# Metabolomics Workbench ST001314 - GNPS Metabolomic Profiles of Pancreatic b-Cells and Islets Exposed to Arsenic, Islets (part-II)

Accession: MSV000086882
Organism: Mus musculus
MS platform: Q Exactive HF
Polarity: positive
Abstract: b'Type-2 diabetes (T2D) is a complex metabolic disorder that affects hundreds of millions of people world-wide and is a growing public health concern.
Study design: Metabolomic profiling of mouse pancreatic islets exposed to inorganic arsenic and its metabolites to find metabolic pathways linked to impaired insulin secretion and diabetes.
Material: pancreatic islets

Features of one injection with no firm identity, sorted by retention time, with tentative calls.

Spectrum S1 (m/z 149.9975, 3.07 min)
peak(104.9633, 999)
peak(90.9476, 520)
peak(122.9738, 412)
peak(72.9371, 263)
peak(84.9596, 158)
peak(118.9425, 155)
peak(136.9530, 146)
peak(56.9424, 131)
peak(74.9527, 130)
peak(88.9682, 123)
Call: Likely inorganic or metal-containing ion.

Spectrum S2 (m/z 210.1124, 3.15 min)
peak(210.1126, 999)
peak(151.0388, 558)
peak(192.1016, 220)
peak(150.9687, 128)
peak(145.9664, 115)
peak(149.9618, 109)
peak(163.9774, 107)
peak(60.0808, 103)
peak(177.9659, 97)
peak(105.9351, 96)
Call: Tentative composition C11H16NO3+.

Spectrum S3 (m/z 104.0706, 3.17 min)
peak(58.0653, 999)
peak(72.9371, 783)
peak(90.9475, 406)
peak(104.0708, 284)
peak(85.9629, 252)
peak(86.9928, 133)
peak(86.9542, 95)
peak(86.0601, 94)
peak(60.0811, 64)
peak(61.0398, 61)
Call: Ion C4H10NO2+, likely [M+H]+ of C4H9NO2; structure open.

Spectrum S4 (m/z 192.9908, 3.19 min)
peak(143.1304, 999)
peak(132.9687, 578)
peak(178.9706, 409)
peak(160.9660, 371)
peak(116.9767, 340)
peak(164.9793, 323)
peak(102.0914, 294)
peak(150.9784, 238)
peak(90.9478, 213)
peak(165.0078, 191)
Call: Likely inorganic or metal-containing ion.

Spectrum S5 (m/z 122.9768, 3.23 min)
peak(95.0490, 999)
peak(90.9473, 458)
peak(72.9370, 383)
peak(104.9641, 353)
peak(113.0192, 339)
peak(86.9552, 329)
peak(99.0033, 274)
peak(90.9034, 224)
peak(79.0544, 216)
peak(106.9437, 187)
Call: Neutral losses: 2 H2O to 86.9552.

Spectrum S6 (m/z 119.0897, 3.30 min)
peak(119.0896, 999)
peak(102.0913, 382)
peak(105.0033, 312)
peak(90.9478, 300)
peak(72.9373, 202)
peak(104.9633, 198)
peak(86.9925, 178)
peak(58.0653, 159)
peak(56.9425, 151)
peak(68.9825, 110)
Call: Unassigned.

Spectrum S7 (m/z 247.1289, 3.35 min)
peak(118.0862, 999) <C5H12NO2+>
peak(72.0808, 739) <C4H10N+>
peak(247.1286, 441) <precursor>
peak(84.0444, 363) <C4H6NO+>
peak(184.0971, 350) <C9H14NO3+ (CH5NO2 lost)>
peak(84.9597, 274)
peak(230.1023, 217) <C10H16NO5+ (NH3 lost)>
peak(130.0499, 190) <C5H8NO3+>
peak(232.9249, 178)
peak(233.0304, 124)
Call: Tentatively gamma-glutamylvaline, CC(C)C(NC(=O)CCC(N)C(=O)O)C(=O)O (C10H18N2O5, [M+H]+). Class: Carboxylic acids and derivatives.
Chance of each structure for C10H18N2O5 [M+H]+: gamma-glutamylvaline, CC(C)C(NC(=O)CCC(N)C(=O)O)C(=O)O 0.66 | 2-amino-5-[[(1S)-1-carboxybutyl]amino]-5-oxopentanoic acid, CCCC(NC(=O)CCC(N)C(=O)O)C(=O)O 0.04 | none of these 0.30

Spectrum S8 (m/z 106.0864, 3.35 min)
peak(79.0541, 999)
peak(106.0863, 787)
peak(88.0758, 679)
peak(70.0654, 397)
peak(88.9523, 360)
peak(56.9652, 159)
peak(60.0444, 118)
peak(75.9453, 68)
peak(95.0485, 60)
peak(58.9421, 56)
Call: The ion is C4H12NO2+.

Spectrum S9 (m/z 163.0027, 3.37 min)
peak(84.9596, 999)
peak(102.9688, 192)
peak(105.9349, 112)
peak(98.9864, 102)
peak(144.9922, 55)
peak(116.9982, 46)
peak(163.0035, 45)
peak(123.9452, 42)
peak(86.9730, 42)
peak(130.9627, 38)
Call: Likely inorganic or metal-containing ion.

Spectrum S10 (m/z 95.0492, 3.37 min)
peak(95.0490, 999) <precursor>
peak(67.0541, 249) <C5H7+ (CO lost)>
peak(53.0388, 108) <C4H5+ (C2H2O lost)>
peak(62.9288, 77)
peak(62.9900, 61)
Call: Ion C6H7O+, likely [M+H]+ of C6H6O; structure open.
Chance of each structure for C6H6O [M+H]+: Phenol, Oc1ccccc1 0.26 | bicyclo[2.2.0]hex-5-en-2-one, O=C1CC2C=CC12 0.09 | tricyclo[3.1.0.02,6]hexan-3-one, O=C1CC2C3C1C23 0.06 | none of these 0.59

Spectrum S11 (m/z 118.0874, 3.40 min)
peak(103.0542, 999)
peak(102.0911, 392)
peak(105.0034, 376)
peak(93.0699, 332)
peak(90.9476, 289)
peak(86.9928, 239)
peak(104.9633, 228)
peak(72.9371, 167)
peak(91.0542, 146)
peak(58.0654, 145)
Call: Neutral losses: C2H4O2 to 58.0654.

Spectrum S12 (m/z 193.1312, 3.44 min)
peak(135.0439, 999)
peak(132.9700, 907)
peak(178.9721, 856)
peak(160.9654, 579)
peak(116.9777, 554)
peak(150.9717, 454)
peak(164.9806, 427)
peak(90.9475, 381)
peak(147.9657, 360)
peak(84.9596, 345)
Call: Likely inorganic or metal-containing ion. A better scan would help confirm this.

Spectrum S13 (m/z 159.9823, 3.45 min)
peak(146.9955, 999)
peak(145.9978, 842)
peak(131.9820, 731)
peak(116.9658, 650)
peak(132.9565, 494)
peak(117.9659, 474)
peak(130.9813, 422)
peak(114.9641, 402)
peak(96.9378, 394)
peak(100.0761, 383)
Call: Likely inorganic or metal-containing ion.

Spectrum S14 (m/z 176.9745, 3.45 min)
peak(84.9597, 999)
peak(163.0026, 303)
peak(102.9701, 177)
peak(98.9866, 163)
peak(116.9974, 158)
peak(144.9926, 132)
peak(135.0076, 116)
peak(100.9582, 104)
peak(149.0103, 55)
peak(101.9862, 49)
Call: Likely inorganic or metal-containing ion.

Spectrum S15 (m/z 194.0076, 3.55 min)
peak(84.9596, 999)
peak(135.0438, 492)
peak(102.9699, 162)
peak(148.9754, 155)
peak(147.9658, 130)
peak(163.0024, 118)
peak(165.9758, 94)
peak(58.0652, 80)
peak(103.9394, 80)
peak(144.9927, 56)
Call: Likely inorganic or metal-containing ion.

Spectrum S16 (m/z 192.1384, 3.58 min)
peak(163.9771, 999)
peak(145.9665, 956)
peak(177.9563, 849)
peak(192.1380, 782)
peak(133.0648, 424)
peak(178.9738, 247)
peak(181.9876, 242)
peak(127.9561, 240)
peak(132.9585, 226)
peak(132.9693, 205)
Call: Neutral losses: C3H9N to 133.0648.

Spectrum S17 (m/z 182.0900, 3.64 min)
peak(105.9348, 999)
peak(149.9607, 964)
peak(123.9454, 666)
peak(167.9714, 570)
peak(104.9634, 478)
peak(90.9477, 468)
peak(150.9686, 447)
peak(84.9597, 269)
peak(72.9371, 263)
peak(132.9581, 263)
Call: Likely inorganic or metal-containing ion.

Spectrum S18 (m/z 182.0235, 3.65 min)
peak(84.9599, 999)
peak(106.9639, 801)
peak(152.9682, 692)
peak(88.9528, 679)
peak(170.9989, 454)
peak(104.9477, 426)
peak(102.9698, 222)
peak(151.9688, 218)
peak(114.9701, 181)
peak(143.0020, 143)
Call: Likely inorganic or metal-containing ion.

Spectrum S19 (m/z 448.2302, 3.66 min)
peak(448.2318, 999) <precursor>
peak(136.0757, 396) <C8H10NO+>
peak(268.1400, 167) <C11H18N5O3+>
peak(181.0968, 118) <C9H13N2O2+>
peak(70.0648, 85) <C4H8N+>
peak(251.1133, 72) <C11H15N4O3+>
peak(240.1388, 61) <C16H18NO+>
peak(223.1725, 57)
peak(209.7533, 50)
Call: Ion C20H30N7O5+, likely [M+H]+ of C20H29N7O5; structure open.
Chance of each structure for C20H29N7O5 [M+H]+: N=C(N)NCCCC(NC(=O)C1CCC(=O)N1)C(=O)NC(Cc1ccc(O)cc1)C(N)=O (in silico) 0.11 | none of these 0.89

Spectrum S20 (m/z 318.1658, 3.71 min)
peak(197.1286, 999) <C10H17N2O2+>
peak(225.1243, 614)
peak(86.0966, 537) <C5H12N+>
peak(215.1380, 424) <C10H19N2O3+>
peak(102.0546, 186) <C4H8NO2+>
peak(84.0446, 157) <C4H6NO+>
peak(216.9747, 128)
peak(300.1586, 98)
peak(189.1227, 90) <C8H17N2O3+>
peak(129.0645, 81)
Call: [M+H]+ of C13H23N3O6; a weak lead is Glu-Leu-Gly, CC(C)CC(NC(=O)C(N)CCC(=O)O)C(=O)NCC(=O)O or something close to it. Class: Polypeptides.
Chance of each structure for C13H23N3O6 [M+H]+: Glu-Leu-Gly, CC(C)CC(NC(=O)C(N)CCC(=O)O)C(=O)NCC(=O)O 0.39 | none of these 0.61

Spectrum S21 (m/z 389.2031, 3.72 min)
peak(148.0605, 999) <C5H10NO4+>
peak(371.1908, 799)
peak(197.1279, 766) <C10H17N2O2+>
peak(196.1439, 761) <C10H18N3O+>
peak(86.0965, 380) <C5H12N+>
peak(214.1535, 355)
peak(84.0444, 331) <C4H6NO+>
peak(224.1397, 311) <C11H18N3O2+>
peak(102.0547, 305) <C4H8NO2+>
peak(225.1192, 224) <C6H17N4O5+>
Call: [M+H]+ of C16H28N4O7; a weak lead is Gln-Leu-Glu, CC(C)CC(NC(=O)C(N)CCC(N)=O)C(=O)NC(CCC(=O)O)C(=O)O or something close to it.
Chance of each structure for C16H28N4O7 [M+H]+: Gln-Leu-Glu, CC(C)CC(NC(=O)C(N)CCC(N)=O)C(=O)NC(CCC(=O)O)C(=O)O 0.41 | Gln-Ile-Glu, CCC(C)C(NC(=O)C(N)CCC(N)=O)C(=O)NC(CCC(=O)O)C(=O)O 0.04 | none of these 0.55

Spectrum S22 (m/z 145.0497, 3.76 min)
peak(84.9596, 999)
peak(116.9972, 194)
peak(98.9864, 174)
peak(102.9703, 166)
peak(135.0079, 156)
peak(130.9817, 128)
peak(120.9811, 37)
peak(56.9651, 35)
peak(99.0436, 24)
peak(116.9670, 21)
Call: Tentative composition C6H9O4+. Some main peaks are unassigned, so the spectrum may be mixed.

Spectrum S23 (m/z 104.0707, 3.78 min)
peak(58.0653, 999) <C3H8N+ (CH2O2 lost)>
peak(72.9371, 439)
peak(104.0708, 357) <precursor>
peak(90.9476, 262)
peak(85.9631, 153)
peak(91.0572, 95)
peak(86.0601, 77) <C4H8NO+ (H2O lost)>
peak(60.0813, 61) <C3H10N+ (CO2 lost)>
peak(68.9815, 61)
peak(87.0439, 54) <C4H7O2+ (NH3 lost)>
Call: Tentatively 2-aminobutyric acid, CCC(N)C(=O)O (C4H9NO2, [M+H]+).
Chance of each structure for C4H9NO2 [M+H]+: 2-aminobutyric acid, CCC(N)C(=O)O 0.50 | Dimethylglycine, CN(C)CC(=O)O 0.05 | none of these 0.45

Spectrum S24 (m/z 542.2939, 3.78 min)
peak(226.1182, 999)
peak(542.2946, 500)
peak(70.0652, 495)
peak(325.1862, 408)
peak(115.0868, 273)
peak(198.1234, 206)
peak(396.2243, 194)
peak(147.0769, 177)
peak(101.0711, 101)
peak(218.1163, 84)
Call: No annotation.

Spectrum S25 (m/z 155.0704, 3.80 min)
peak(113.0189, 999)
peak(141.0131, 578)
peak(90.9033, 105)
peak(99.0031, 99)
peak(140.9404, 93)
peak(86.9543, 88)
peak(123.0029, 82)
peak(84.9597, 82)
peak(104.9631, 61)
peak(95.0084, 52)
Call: The ion is C8H11O3+. Possibly formed in the source. Some main peaks are unassigned, so the spectrum may be mixed.

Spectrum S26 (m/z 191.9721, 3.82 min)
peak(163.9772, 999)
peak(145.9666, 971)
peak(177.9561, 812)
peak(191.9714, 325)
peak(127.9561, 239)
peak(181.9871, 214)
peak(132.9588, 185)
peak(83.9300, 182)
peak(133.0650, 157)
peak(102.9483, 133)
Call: Likely inorganic or metal-containing ion.

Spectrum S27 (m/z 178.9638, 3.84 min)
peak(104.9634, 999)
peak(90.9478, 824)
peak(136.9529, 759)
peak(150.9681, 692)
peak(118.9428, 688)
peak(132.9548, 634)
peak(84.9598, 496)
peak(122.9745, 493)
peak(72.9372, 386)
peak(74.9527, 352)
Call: Likely inorganic or metal-containing ion.

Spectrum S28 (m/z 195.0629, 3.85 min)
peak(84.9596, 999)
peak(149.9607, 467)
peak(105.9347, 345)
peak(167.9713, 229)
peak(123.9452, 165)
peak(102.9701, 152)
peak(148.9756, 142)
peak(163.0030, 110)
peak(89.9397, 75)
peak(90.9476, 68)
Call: Likely inorganic or metal-containing ion.

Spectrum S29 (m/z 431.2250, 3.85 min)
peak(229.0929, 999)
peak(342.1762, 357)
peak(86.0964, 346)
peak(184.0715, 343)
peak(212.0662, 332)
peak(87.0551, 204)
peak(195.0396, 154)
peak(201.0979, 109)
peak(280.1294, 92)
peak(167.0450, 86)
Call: No confident match or formula.

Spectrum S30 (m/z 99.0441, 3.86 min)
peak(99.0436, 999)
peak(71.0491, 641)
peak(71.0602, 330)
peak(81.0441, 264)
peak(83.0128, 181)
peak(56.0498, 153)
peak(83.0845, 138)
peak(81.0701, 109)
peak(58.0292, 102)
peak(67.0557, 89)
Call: Ion C5H7O2+, likely [M+H]+ of C5H6O2; structure open.
